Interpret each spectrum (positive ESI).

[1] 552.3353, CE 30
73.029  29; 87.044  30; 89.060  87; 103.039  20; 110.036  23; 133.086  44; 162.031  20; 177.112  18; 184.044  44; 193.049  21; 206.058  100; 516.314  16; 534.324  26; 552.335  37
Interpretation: Fragments with one fitting formula: 103.039 C4H7O3+, 89.060 C4H9O2+, 87.044 C4H7O2+, 73.029 C3H5O2+. Formula candidates: C30H50NO6S+ (score 0.39, explains 87%). The spectrum may be mixed. Observed at 717 s.

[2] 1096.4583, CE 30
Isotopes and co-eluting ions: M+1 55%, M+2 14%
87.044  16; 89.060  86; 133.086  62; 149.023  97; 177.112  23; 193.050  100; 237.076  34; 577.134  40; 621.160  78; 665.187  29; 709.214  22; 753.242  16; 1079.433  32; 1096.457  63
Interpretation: Precursor loses NH3 to 1079.433. Fragments with one fitting formula: 89.060 C4H9O2+, 87.044 C4H7O2+. Observed at 746 s.

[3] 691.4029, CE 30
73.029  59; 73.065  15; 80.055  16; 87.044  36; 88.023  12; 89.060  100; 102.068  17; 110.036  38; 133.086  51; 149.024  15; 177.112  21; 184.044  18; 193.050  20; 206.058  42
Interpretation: Fragments with one fitting formula: 89.060 C4H9O2+, 87.044 C4H7O2+, 73.065 C4H9O+, 73.029 C3H5O2+. Formula candidates: C36H60NaO11+ (score 0.15, explains 84%). The spectrum may be mixed. Observed at 720 s.

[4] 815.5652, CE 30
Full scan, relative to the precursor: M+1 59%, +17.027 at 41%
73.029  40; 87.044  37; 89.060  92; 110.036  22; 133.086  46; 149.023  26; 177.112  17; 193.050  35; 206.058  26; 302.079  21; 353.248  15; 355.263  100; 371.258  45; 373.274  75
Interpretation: Fragments with one fitting formula: 89.060 C4H9O2+, 87.044 C4H7O2+, 73.029 C3H5O2+. Observed at 734 s.

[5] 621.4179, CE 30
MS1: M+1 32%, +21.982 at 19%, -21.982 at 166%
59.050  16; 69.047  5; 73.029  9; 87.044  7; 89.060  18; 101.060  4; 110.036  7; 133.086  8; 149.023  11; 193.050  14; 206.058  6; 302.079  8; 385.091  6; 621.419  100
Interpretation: [M+Na]+ of C30H62O11; a weak lead is CC(O)COC(C)COC(C)COC(C)COC(C)COCC(C)OCC(C)OCC(C)OCC(C)OCC(C)O or something close to it. This ion alone may not settle the call. (p = 0.52). Observed at 762 s.
Peak formulas, by exact mass: 59.050 C3H7O+; 73.029 C3H5O2+; 87.044 C4H7O2+; 89.060 C4H9O2+; 101.060 C5H9O2+; 110.036 C6H6O2+•; 149.023 C8H5O3+; 193.050 C10H9O4+; 206.058 C11H10O4+•; 621.419 C30H62NaO11+ (precursor)

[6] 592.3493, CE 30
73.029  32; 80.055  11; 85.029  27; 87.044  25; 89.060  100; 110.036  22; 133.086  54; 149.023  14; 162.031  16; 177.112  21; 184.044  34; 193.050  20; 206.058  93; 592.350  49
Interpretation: Best ion formula, uncertain: C32H50NO9+. The call may need more than this one scan. (p = 0.53) The spectrum may be mixed. Observed at 716 s.
Peak formulas, by exact mass: 73.029 C3H5O2+; 85.029 C4H5O2+; 87.044 C4H7O2+; 110.036 C6H6O2+•; 149.023 C8H5O3+; 162.031 C9H6O3+•; 184.044 C4H10NO7+; 193.050 C10H9O4+; 206.058 C11H10O4+•; 592.350 C32H50NO9+ (precursor)

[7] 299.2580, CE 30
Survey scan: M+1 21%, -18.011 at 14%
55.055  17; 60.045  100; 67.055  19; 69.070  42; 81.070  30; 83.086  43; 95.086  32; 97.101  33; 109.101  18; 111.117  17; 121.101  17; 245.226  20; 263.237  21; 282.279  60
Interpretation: Ion formula C18H35O3+; adduct and structure open. (p = 0.99). Observed at 754 s.
Peak formulas, by exact mass: 55.055 C4H7+; 67.055 C5H7+; 69.070 C5H9+; 81.070 C6H9+; 83.086 C6H11+; 95.086 C7H11+; 97.101 C7H13+; 109.101 C8H13+; 111.117 C8H15+; 121.101 C9H13+; 245.226 C18H29+ (3 H2O lost); 263.237 C18H31O+ (2 H2O lost)

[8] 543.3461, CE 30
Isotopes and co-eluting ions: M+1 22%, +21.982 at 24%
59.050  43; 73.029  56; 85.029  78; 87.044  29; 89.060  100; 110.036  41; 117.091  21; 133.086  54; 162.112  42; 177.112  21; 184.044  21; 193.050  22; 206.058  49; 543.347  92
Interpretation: Fragments with one fitting formula: 162.112 C7H16NO3+, 117.091 C6H13O2+, 89.060 C4H9O2+, 87.044 C4H7O2+, 85.029 C4H5O2+, 73.029 C3H5O2+, 59.050 C3H7O+. Formula candidates: C28H51N2O6S+ (score 0.40, explains 89%). Observed at 713 s.

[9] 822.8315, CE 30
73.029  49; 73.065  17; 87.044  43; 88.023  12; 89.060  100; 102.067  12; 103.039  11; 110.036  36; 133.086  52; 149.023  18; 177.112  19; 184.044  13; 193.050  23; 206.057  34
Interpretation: Fragments with one fitting formula: 103.039 C4H7O3+, 89.060 C4H9O2+, 87.044 C4H7O2+, 73.065 C4H9O+, 73.029 C3H5O2+. Observed at 719 s.

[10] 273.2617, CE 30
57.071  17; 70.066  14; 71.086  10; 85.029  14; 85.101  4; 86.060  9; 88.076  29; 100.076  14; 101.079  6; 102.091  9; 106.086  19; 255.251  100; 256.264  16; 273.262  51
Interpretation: Ion formula C16H34NO2+; adduct and structure open. What was isolated is the M+1 isotope of that ion. (p = 0.94) The spectrum may be mixed. Observed at 728 s.

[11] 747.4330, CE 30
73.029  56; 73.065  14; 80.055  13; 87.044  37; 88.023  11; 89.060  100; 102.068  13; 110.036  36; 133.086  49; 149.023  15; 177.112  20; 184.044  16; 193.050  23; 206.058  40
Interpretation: Fragments with one fitting formula: 89.060 C4H9O2+, 87.044 C4H7O2+, 73.065 C4H9O+, 73.029 C3H5O2+. Formula candidates: C41H63O12+ (score 0.24, explains 85%). The spectrum may be mixed. Observed at 721 s.

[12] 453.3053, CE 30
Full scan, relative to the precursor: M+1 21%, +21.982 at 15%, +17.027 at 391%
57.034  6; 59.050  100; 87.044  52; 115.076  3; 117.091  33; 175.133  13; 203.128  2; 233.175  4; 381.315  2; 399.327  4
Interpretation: Best ion formula, uncertain: C22H45O9+. (p = 0.54). Observed at 742 s.
Possible structures for C22H44O9 [M+H]+ (probability): CC(O)COC(C)COC(C)COC(C)COC(C)COC(C)COC(C)COC=O (in silico) (13%); something else (87%)
Peak formulas, by exact mass: 57.034 C3H5O+; 59.050 C3H7O+; 87.044 C4H7O2+; 117.091 C6H13O2+; 175.133 C9H19O3+

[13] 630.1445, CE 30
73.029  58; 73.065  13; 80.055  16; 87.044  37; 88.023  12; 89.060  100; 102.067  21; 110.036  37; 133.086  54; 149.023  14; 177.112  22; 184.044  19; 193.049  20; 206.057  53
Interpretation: Formula candidates: C29H28NO15+ (score 0.52, explains 84%). Under C29H28NO15+: assigned ions: 193.049 C10H9O4+, 177.112 C8H17O4+, 149.023 C8H5O3+, 89.060 C4H9O2+, 87.044 C4H7O2+, 73.065 C4H9O+, 73.029 C3H5O2+. Observed at 720 s.

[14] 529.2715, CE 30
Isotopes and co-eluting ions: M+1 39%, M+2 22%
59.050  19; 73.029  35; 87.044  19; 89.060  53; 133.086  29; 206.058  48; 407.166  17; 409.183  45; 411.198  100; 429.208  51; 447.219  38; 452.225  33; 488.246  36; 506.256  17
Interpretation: Fragments with one fitting formula: 89.060 C4H9O2+, 87.044 C4H7O2+, 73.029 C3H5O2+, 59.050 C3H7O+. Formula candidates: C20H41N4O12+ (score 0.12, explains 89%). Observed at 731 s.

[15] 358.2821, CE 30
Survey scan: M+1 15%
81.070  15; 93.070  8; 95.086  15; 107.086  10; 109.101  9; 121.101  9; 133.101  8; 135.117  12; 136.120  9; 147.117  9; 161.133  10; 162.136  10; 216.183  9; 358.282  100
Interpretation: Best ion formula, uncertain: C24H37O2+. What was isolated is the M+1 isotope of that ion. (p = 0.87). Observed at 739 s.

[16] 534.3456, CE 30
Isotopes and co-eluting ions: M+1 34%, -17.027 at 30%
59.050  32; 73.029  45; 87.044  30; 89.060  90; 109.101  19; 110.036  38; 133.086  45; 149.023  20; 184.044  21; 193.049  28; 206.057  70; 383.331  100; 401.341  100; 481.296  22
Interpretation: Ion C27H52NO7S+, likely [M+NH4]+ of C27H48O7S; structure open. This scan alone may not settle the call. (p = 0.81). Observed at 730 s.
Peak formulas, by exact mass: 59.050 C3H7O+; 73.029 C3H5O2+; 87.044 C4H7O2+; 109.101 C8H13+; 110.036 C6H6O2+•; 149.023 C8H5O3+; 193.049 C10H9O4+; 206.057 C11H10O4+•

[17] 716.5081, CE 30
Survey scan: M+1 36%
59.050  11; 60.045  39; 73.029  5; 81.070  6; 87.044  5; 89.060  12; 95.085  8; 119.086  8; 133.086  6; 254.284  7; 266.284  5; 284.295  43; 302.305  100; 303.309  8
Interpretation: Fragments with one fitting formula: 119.086 C9H11+, 95.085 C7H11+, 89.060 C4H9O2+, 81.070 C6H9+, 60.045 C2H6NO+, 59.050 C3H7O+. Formula candidates: C42H70NO8+ (score 0.38, explains 93%). Observed at 768 s.

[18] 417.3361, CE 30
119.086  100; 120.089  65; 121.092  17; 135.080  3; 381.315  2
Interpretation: Ion C27H45O3+, likely [M+H]+ of C27H44O3; structure open. Class: Steroids and steroid derivatives. (p = 0.87) The spectrum may be mixed. Observed at 767 s.
Possible structures for C27H44O3 [M+H]+ (probability): Secalciferol, C=C1CCC(O)CC1=CC=C1CCCC2(C)C1CCC2C(C)CCC(O)C(C)(C)O (30%); 7alpha,26-dihydroxycholest-4-en-3-one, CC(CO)CCCC(C)C1CCC2C3C(O)CC4=CC(=O)CCC4(C)C3CCC12C (19%); CC(CCCC(C)(O)CO)C1CCC2C3CCC4=CC(=O)CCC4(C)C3CCC12C (11%); 5alpha,8alpha-epidioxycholest-6-en-3beta-ol, CC(C)CCCC(C)C1CCC2C1(C)CCC1C23C=CC2(CC(O)CCC12C)OO3 (8%); CC12CCC(=O)C=C1CC(CCCCCCCO)C1C2CCC2(C)C1CCC2(C)O (7%); something else (25%)
Peak formulas, by exact mass: 119.086 C9H11+

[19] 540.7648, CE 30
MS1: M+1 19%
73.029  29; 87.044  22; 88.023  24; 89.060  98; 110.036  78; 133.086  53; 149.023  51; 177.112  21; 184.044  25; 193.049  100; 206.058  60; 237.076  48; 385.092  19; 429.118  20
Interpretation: Fragments with one fitting formula: 89.060 C4H9O2+, 87.044 C4H7O2+, 73.029 C3H5O2+. Observed at 711 s.

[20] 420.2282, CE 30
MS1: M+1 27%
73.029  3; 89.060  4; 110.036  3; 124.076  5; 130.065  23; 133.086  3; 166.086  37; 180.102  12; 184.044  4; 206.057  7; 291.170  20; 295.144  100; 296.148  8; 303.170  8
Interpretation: Best ion formula, uncertain: C25H30N3O3+. (p = 0.61). Observed at 714 s.
Peak formulas, by exact mass: 124.076 C7H10NO+; 130.065 C9H8N+; 166.086 C9H12NO2+; 180.102 C10H14NO2+; 291.170 C16H23N2O3+; 295.144 C18H19N2O2+; 303.170 C17H23N2O3+

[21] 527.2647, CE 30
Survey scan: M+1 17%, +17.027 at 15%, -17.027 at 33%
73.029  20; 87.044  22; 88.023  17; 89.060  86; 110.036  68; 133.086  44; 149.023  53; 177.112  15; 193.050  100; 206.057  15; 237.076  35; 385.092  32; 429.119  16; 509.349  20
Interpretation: Formula candidates: C30H39O8+ (score 0.58, explains 73%). Under C30H39O8+: main product ions: 385.092 C20H17O8+, 237.076 C12H13O5+, 193.050 C10H9O4+, 149.023 C8H5O3+, 87.044 C4H7O2+, 73.029 C3H5O2+. Observed at 710 s.

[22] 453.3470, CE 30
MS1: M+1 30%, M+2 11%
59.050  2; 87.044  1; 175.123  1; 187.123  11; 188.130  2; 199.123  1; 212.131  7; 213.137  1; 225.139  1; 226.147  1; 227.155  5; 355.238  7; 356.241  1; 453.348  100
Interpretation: Formula candidates: C29H45N2O2+ (score 0.76, explains 84%). Top candidate: [M+H]+ of C29H44N2O2. Under C29H45N2O2+: fragments: 355.238 C22H31N2O2+, 227.155 C15H19N2+, 225.139 C15H17N2+, 199.123 C13H15N2+, 187.123 C12H15N2+, 175.123 C11H15N2+, 87.044 C4H7O2+, 59.050 C3H7O+. Observed at 757 s.

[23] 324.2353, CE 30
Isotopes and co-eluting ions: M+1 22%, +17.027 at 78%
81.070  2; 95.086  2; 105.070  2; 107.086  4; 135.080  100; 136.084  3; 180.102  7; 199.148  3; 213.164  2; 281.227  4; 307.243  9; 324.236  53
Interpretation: Fragments with one fitting formula: 135.080 C9H11O+. Formula candidates: C19H34NOS+ (score 0.21, explains 59%). Observed at 749 s.

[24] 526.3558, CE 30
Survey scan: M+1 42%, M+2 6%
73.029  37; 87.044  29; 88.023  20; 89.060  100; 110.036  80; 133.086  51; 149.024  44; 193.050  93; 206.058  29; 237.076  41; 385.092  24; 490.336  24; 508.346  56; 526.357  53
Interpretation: Ion C29H52NO5S+, likely [M+H]+ of C29H51NO5S; structure open. (p = 0.75). Observed at 710 s.
Peak formulas, by exact mass: 73.029 C3H5O2+; 87.044 C4H7O2+; 110.036 C6H6O2+•; 149.024 C8H5O3+; 193.050 C10H9O4+; 206.058 C11H10O4+•; 237.076 C12H13O5+; 490.336 C29H48NO3S+ (2 H2O lost); 508.346 C29H50NO4S+ (H2O lost); 526.357 C29H52NO5S+ (precursor)

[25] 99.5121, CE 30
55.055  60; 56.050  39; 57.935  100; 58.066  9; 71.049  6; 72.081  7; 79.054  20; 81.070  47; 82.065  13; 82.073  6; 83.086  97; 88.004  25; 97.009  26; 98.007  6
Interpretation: Unassigned. The spectrum may be mixed. Observed at 739 s.

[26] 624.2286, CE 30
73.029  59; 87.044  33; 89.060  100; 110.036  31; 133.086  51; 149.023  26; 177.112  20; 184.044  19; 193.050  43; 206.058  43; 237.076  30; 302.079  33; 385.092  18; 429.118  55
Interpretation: Formula candidates: C29H38NO14+ (score 0.83, explains 87%). Top candidate: [M+NH4]+ of C29H34O14. Under C29H38NO14+: peaks explained: 429.118 C22H21O9+, 385.092 C20H17O8+, 237.076 C12H13O5+, 193.050 C10H9O4+, 184.044 C4H10NO7+, 177.112 C8H17O4+, 149.023 C8H5O3+, 89.060 C4H9O2+, 87.044 C4H7O2+, 73.029 C3H5O2+. The spectrum may be mixed. Observed at 732 s.

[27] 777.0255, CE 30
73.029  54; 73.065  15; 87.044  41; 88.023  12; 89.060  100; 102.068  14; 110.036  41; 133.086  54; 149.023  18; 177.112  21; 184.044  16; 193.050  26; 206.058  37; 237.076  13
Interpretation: Fragments with one fitting formula: 89.060 C4H9O2+, 87.044 C4H7O2+, 73.065 C4H9O+, 73.029 C3H5O2+. Observed at 720 s.

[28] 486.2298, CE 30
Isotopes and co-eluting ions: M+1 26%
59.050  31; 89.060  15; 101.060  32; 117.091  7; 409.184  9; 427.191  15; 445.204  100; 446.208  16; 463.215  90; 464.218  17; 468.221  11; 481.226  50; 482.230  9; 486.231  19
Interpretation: Fragments with one fitting formula: 117.091 C6H13O2+, 101.060 C5H9O2+, 89.060 C4H9O2+, 59.050 C3H7O+. Observed at 759 s.

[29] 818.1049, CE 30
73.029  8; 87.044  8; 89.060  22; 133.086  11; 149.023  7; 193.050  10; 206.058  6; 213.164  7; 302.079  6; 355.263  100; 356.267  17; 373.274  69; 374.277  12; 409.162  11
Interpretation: Fragments with one fitting formula: 89.060 C4H9O2+, 87.044 C4H7O2+, 73.029 C3H5O2+. The spectrum may be mixed. Observed at 738 s.

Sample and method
Mass spectrometer: Thermo Scientific Q Exactive Plus
